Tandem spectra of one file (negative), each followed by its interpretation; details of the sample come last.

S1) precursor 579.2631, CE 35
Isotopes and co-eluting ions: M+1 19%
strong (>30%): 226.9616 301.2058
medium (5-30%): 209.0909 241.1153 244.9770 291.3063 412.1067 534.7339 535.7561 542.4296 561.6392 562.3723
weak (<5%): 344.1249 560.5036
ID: Tentative formulas, best first: C24H44N4O8PS- 0.21. It comes off at 5603 s.

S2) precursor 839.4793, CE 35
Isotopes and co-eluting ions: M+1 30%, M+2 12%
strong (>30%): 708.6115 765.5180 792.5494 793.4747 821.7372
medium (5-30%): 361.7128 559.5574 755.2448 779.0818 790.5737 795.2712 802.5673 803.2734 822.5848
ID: Best ion formula, uncertain: C44H71O15-. Some main peaks are unassigned, so the spectrum may be mixed. It comes off at 5790 s.

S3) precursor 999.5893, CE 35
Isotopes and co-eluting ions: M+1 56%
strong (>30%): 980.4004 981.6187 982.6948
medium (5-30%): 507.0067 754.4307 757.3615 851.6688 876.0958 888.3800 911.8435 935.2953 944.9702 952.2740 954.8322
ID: Best ion formula, uncertain: C52H87O18-. Some main peaks are unassigned, so the spectrum may be mixed. It comes off at 6147 s.

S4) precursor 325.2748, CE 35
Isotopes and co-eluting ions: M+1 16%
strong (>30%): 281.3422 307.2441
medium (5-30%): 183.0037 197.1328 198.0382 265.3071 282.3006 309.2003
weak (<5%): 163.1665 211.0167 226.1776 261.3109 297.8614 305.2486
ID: Best ion formula, uncertain: C20H37O3-. Some main peaks are unassigned, so the spectrum may be mixed. It comes off at 6194 s.

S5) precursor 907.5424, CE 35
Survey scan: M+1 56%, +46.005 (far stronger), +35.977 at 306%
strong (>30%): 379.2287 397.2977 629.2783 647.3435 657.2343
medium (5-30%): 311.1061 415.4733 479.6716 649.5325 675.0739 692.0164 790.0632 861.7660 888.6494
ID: Best ion formula, uncertain: C49H79O15-. It comes off at 6260 s.

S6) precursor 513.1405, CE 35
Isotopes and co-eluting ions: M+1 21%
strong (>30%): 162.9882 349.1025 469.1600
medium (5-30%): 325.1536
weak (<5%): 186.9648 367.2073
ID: Tentative formulas, best first: C18H31N2O11P2- 0.70. The first would be C18H32N2O11P2 as [M-H]-. It comes off at 6311 s.

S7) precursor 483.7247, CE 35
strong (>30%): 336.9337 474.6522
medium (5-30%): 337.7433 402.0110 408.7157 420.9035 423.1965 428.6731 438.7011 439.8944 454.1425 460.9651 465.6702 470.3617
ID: Likely inorganic or metal-containing ion. It comes off at 6344 s.

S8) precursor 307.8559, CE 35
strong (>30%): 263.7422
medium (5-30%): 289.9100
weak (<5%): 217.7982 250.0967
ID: Likely inorganic or metal-containing ion. It comes off at 6348 s.

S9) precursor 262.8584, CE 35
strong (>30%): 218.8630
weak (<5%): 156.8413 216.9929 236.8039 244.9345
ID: Likely inorganic or metal-containing ion. It comes off at 6348 s.

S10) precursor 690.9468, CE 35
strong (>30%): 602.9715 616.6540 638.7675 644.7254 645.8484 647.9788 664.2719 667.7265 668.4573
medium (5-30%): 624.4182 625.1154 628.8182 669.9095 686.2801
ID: Likely inorganic or metal-containing ion. The spectrum may be mixed. It comes off at 6363 s.

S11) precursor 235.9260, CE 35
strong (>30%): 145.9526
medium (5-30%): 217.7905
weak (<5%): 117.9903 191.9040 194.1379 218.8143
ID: Likely inorganic or metal-containing ion. It comes off at 6375 s.

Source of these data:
Listed for the study as a whole: Petroselinum crispum, blank sample
Acquired on: LTQ-FT (Thermo Fisher Scientific)
Sample metadata: tissue: shoot; treatment: cultivation shelf grown, 34S labeled; organism: Petroselinum crispum
Data set: LC-MS analysis of parsley
Accession: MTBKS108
